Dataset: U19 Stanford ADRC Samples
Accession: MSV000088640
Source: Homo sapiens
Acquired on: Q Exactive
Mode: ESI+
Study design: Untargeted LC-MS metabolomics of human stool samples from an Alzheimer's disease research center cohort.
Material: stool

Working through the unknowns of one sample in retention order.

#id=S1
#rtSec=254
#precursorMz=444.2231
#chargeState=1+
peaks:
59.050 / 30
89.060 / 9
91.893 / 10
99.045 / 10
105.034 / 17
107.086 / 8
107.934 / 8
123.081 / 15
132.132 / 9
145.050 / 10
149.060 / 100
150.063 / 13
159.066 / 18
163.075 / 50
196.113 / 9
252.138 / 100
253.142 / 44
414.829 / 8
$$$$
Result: Ion C21H34NO9+, likely [M+NH4]+ of C21H30O9; structure open. This scan alone may not settle the call.
Assigned peaks: 59.050 C3H7O+ | 89.060 C4H9O2+ | 99.045 C5H7O2+ | 105.034 C7H5O+ | 107.086 C8H11+ | 123.081 C8H11O+ | 145.050 C6H9O4+ | 149.060 C9H9O2+ | 159.066 C7H11O4+ | 163.075 C10H11O2+ | 196.113 C14H14N+

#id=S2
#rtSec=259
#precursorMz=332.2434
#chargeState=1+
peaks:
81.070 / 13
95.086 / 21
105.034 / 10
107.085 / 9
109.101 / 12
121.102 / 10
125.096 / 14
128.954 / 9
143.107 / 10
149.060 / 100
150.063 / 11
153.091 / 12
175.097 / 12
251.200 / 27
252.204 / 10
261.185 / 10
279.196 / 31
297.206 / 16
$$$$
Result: Tentatively 5-oxoheptadecanedioic acid, O=C(O)CCCCCCCCCCCC(=O)CCCC(=O)O or a related isomer (C17H30O5, [M+NH4]+). Class: Fatty Acyls.
Possible structures for C17H30O5 [M+NH4]+ (probability): 9-oxoheptadecanedioic acid, O=C(O)CCCCCCCC(=O)CCCCCCCC(=O)O (0.30) | 5-oxoheptadecanedioic acid, O=C(O)CCCCCCCCCCCC(=O)CCCC(=O)O (0.04) | 6-oxoheptadecanedioic acid, O=C(O)CCCCCCCCCCC(=O)CCCCC(=O)O (0.03) | other (0.63)
Assigned peaks: 81.070 C6H9+ | 95.086 C7H11+ | 105.034 C7H5O+ | 107.085 C8H11+ | 109.101 C8H13+ | 121.102 C9H13+ | 125.096 C8H13O+ | 143.107 C8H15O2+ | 149.060 C9H9O2+ | 153.091 C9H13O2+ | 175.097 C8H15O4+ | 251.200 C16H27O2+ loss of CH7NO3 | 261.185 C17H25O2+ loss of H9NO3 | 279.196 C17H27O3+ loss of 2 H2O + NH3 | 297.206 C17H29O4+ loss of H2O + NH3

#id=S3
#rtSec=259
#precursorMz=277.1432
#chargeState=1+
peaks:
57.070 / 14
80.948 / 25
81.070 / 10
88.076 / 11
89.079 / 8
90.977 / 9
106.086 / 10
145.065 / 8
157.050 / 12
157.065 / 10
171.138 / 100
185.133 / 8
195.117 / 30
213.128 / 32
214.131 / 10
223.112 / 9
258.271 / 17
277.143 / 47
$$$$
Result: Ion formula C16H21O4+; adduct and structure open.

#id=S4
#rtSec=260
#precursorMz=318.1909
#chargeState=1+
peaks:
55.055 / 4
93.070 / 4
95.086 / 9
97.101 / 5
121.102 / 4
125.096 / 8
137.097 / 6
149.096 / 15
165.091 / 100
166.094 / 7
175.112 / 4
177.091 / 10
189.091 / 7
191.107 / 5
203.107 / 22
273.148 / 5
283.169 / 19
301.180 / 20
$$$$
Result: Small ions: 149.096 C10H13O+, 137.097 C9H13O+, 125.096 C8H13O+, 95.086 C7H11+. Formula candidates: C15H28NO6+, score 0.21. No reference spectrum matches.

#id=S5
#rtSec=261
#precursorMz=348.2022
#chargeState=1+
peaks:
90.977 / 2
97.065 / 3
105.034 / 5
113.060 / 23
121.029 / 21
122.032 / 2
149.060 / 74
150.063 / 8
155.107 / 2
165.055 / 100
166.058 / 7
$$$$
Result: Tentative composition C16H30NO7+.
Possible structures for C16H26O7 [M+NH4]+ (probability): Tetraethylene glycol dimethacrylate, C=C(C)C(=O)OCCOCCOCCOCCOC(=O)C(=C)C (0.43) | other (0.57)
Assigned peaks: 105.034 C7H5O+ | 113.060 C6H9O2+ | 121.029 C7H5O2+ | 149.060 C9H9O2+ | 165.055 C9H9O3+

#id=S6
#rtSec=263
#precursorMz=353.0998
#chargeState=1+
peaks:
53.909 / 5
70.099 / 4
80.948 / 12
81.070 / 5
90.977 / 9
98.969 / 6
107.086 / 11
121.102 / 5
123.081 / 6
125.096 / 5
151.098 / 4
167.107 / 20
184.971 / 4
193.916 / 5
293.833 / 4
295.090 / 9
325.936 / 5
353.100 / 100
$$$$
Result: Tentative composition C18H18NaO6+.

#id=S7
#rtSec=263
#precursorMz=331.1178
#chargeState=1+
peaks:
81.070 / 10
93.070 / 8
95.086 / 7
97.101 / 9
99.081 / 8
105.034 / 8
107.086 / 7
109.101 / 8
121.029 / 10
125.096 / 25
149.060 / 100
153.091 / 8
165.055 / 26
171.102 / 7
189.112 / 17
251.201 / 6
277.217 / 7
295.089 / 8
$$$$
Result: Ion C18H19O6+, likely [M+H]+ of C18H18O6; structure open.
Assigned peaks: 81.070 C6H9+ | 93.070 C7H9+ | 95.086 C7H11+ | 97.101 C7H13+ | 99.081 C6H11O+ | 105.034 C7H5O+ | 107.086 C8H11+ | 109.101 C8H13+ | 121.029 C7H5O2+ | 125.096 C8H13O+ | 149.060 C9H9O2+ | 153.091 C9H13O2+ | 165.055 C9H9O3+

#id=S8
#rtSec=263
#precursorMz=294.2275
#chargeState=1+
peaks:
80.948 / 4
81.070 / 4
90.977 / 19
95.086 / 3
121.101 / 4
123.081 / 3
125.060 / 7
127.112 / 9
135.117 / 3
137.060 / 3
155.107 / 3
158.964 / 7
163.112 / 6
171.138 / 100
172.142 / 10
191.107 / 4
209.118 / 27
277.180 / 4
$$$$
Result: Ion formula C14H32NO5+; adduct and structure open. Some main peaks are unassigned, so the spectrum may be mixed.

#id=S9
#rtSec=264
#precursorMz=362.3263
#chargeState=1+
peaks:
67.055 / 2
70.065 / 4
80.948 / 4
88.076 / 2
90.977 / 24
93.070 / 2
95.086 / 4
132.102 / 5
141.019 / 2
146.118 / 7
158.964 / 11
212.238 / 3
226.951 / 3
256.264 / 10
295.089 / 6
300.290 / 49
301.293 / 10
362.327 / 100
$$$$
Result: Tentatively CCCCCCCCCCCCN(CCOCCO)CCOCCO or a related isomer (C20H43NO4, [M+H]+).
Possible structures for C20H43NO4 [M+H]+ (probability): CCCCCCCCCCCCN(CCOCCO)CCOCCO (0.52) | other (0.48)
Assigned peaks: 67.055 C5H7+ | 70.065 C4H8N+ | 88.076 C4H10NO+ | 93.070 C7H9+ | 95.086 C7H11+ | 132.102 C6H14NO2+ | 146.118 C7H16NO2+ | 212.238 C14H30N+ | 256.264 C16H34NO+ | 300.290 C18H38NO2+ loss of C2H6O2 | 362.327 C20H44NO4+ (precursor)

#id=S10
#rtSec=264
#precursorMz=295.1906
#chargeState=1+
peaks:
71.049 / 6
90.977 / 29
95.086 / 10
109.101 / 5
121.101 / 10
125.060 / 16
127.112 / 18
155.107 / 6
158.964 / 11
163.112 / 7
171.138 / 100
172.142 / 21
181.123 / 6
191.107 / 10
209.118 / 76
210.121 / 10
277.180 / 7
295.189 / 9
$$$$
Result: Ion C17H27O4+, likely [M+H]+ of C17H26O4; structure open.
Assigned peaks: 71.049 C4H7O+ | 95.086 C7H11+ | 109.101 C8H13+ | 121.101 C9H13+ | 125.060 C7H9O2+ | 127.112 C8H15O+ | 155.107 C9H15O2+ | 163.112 C11H15O+ | 171.138 C10H19O2+ | 181.123 C11H17O2+ | 191.107 C12H15O2+ | 209.118 C12H17O3+ loss of C5H10O | 277.180 C17H25O3+ loss of H2O | 295.189 C17H27O4+ (precursor)

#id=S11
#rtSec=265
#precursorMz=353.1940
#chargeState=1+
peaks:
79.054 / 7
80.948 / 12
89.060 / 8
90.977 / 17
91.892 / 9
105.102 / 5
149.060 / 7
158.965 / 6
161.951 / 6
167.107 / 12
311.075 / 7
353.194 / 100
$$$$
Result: Tentative composition C17H30NaO6+. This ion alone may not settle the call.

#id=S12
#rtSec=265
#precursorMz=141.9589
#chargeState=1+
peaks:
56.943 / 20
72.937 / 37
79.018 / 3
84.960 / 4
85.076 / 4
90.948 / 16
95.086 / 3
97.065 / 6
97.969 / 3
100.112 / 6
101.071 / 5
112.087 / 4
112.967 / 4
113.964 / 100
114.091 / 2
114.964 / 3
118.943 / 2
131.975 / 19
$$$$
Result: Likely inorganic or metal-containing ion.

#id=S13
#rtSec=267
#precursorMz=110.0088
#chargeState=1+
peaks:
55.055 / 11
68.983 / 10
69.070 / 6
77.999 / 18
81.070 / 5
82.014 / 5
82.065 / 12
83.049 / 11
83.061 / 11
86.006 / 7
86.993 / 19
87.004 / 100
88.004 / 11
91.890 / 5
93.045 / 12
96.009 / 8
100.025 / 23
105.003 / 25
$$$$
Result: Likely magnesium adduct ion: MgC3H4NO2+.

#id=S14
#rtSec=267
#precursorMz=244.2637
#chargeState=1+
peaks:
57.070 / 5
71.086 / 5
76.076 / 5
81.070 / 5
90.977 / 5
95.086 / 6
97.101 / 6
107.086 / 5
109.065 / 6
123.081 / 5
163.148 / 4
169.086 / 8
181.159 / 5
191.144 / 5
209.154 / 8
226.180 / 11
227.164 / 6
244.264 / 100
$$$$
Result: Tentative composition C15H34NO+.

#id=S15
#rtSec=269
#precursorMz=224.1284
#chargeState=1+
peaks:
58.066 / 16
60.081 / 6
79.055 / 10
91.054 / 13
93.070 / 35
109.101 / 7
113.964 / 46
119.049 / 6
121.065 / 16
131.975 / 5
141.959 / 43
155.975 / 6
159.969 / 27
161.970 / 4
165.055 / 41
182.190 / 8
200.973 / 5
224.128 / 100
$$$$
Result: Ion formula C12H18NO3+; adduct and structure open.
Assigned peaks: 58.066 C3H8N+ | 60.081 C3H10N+ | 79.055 C6H7+ | 91.054 C7H7+ | 93.070 C7H9+ | 109.101 C8H13+ | 119.049 C8H7O+ | 121.065 C8H9O+ | 165.055 C9H9O3+ loss of C3H9N | 224.128 C12H18NO3+ (precursor)

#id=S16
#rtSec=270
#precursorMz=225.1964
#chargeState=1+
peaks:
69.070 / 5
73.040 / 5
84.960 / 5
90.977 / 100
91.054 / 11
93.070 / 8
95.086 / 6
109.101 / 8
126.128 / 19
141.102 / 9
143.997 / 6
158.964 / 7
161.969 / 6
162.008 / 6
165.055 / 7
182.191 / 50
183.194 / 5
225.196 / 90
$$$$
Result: Tentative composition C13H25N2O+. This spectrum alone may not be enough to confirm it.

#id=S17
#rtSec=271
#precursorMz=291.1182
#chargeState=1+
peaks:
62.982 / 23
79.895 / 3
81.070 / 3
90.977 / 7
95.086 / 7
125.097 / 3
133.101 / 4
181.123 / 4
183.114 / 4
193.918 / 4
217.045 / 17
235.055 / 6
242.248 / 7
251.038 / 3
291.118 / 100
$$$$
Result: Tentative composition C11H19N2O7+. This spectrum alone may not be enough to confirm it.

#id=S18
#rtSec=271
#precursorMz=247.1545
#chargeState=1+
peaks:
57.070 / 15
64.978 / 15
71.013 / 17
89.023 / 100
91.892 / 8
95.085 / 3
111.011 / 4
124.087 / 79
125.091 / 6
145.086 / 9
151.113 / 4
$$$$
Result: [M+H]+ of C12H22O5; best candidate, uncertain: dibutyl (s)-malate, CCCCOC(=O)CC(O)C(=O)OCCCC. Class: Hydroxy acids and derivatives.
Possible structures for C12H22O5 [M+H]+ (probability): dibutyl (s)-malate, CCCCOC(=O)CC(O)C(=O)OCCCC (0.66) | other (0.34)
Assigned peaks: 57.070 C4H9+ | 71.013 C3H3O2+ | 89.023 C3H5O3+ | 145.086 C7H13O3+ | 151.113 C10H15O+ loss of C2H8O4

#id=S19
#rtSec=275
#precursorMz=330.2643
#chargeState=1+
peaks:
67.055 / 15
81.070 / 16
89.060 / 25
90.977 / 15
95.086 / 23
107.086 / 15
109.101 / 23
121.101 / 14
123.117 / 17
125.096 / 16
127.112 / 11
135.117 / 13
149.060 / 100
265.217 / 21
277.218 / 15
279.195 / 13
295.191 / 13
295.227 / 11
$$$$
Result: Tentative composition C18H36NO4+.
Assigned peaks: 67.055 C5H7+ | 81.070 C6H9+ | 95.086 C7H11+ | 107.086 C8H11+ | 109.101 C8H13+ | 121.101 C9H13+ | 123.117 C9H15+ | 125.096 C8H13O+ | 127.112 C8H15O+ | 135.117 C10H15+ | 149.060 C9H9O2+ | 265.217 C17H29O2+ loss of CH7NO2 | 277.218 C18H29O2+ loss of 2 H2O + NH3 | 295.227 C18H31O3+ loss of H2O + NH3

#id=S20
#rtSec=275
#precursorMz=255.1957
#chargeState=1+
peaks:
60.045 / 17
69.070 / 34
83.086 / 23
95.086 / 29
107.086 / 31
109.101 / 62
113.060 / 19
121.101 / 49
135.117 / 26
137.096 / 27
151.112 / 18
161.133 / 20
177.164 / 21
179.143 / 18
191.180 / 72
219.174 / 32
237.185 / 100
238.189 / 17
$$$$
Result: Ion C15H27O3+, likely [M+H]+ of C15H26O3; structure open.
Assigned peaks: 69.070 C5H9+ | 83.086 C6H11+ | 95.086 C7H11+ | 107.086 C8H11+ | 109.101 C8H13+ | 113.060 C6H9O2+ | 121.101 C9H13+ | 135.117 C10H15+ | 137.096 C9H13O+ | 151.112 C10H15O+ | 161.133 C12H17+ loss of C3H10O3 | 177.164 C13H21+ loss of C2H6O3 | 179.143 C12H19O+ loss of C3H8O2 | 191.180 C14H23+ loss of CH2O2 + H2O | 219.174 C15H23O+ loss of 2 H2O | 237.185 C15H25O2+ loss of H2O

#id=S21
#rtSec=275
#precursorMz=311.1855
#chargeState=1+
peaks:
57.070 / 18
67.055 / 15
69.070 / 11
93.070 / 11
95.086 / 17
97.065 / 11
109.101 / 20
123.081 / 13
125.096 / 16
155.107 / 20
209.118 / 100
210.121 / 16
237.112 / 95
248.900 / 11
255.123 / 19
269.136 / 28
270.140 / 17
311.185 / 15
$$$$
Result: Tentative composition C17H27O5+.
Assigned peaks: 57.070 C4H9+ | 67.055 C5H7+ | 69.070 C5H9+ | 93.070 C7H9+ | 95.086 C7H11+ | 97.065 C6H9O+ | 109.101 C8H13+ | 123.081 C8H11O+ | 125.096 C8H13O+ | 155.107 C9H15O2+ | 209.118 C12H17O3+ | 237.112 C13H17O4+ loss of C4H10O | 255.123 C13H19O5+ loss of C4H8 | 311.185 C17H27O5+ (precursor)

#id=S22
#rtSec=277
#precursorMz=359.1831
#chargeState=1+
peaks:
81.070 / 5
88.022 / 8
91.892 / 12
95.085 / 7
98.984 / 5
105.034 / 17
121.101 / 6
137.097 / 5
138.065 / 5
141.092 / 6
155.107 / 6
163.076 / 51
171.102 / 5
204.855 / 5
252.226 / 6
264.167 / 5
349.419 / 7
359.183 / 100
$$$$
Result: Tentative composition C19H28NaO5+. This ion alone may not settle the call.
Assigned peaks: 81.070 C6H9+ | 95.085 C7H11+ | 105.034 C7H5O+ | 121.101 C9H13+ | 137.097 C9H13O+ | 141.092 C8H13O2+ | 155.107 C9H15O2+ | 163.076 C10H11O2+ | 171.102 C9H15O3+ | 359.183 C19H28NaO5+ (precursor)

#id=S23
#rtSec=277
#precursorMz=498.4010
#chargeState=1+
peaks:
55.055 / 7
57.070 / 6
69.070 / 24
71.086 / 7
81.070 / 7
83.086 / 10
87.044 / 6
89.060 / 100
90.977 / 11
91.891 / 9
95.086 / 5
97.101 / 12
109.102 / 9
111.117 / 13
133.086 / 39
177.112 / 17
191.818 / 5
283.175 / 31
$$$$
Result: Tentative composition C25H56NO8+.
Possible structures for C25H52O8 [M+NH4]+ (probability): OCCCCCCCCCCCCCOCCOCCOCCOCCOCCOCCO (in silico) (0.09) | CCCCCCCCCCCC(O)COCCOCCOCCOCCOCCOCCO (in silico) (0.03) | other (0.88)
Assigned peaks: 55.055 C4H7+ | 57.070 C4H9+ | 69.070 C5H9+ | 71.086 C5H11+ | 81.070 C6H9+ | 83.086 C6H11+ | 87.044 C4H7O2+ | 89.060 C4H9O2+ | 95.086 C7H11+ | 97.101 C7H13+ | 109.102 C8H13+ | 111.117 C8H15+ | 133.086 C6H13O3+ | 177.112 C8H17O4+ | 283.175 C12H27O7+

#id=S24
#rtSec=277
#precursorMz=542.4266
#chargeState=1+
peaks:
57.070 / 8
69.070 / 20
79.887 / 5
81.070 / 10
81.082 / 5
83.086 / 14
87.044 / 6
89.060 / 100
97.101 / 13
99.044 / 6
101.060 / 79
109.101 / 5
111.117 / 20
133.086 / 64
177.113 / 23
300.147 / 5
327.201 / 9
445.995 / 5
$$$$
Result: Ion C27H60NO9+, likely [M+NH4]+ of C27H56O9; structure open. This scan alone may not settle the call.
Possible structures for C27H56O9 [M+NH4]+ (probability): CCCCCCCCCCCC(O)COCCOCCOCCOCCOCCOCCOCCO (in silico) (0.07) | CCCCCCCCCCCCOCOCCOCCOCCOCCOCCOCCOCCO (0.04) | other (0.89)
Assigned peaks: 57.070 C4H9+ | 69.070 C5H9+ | 81.070 C6H9+ | 83.086 C6H11+ | 87.044 C4H7O2+ | 89.060 C4H9O2+ | 97.101 C7H13+ | 99.044 C5H7O2+ | 101.060 C5H9O2+ | 109.101 C8H13+ | 111.117 C8H15+ | 133.086 C6H13O3+ | 177.113 C8H17O4+ | 327.201 C14H31O8+

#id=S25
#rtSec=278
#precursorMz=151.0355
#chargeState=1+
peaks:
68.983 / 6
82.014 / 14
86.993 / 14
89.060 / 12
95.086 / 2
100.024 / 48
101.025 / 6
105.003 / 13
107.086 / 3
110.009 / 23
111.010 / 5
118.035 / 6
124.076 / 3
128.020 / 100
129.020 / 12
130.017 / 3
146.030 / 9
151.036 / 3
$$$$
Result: Likely magnesium adduct ion: MgC5H7N2O2+.
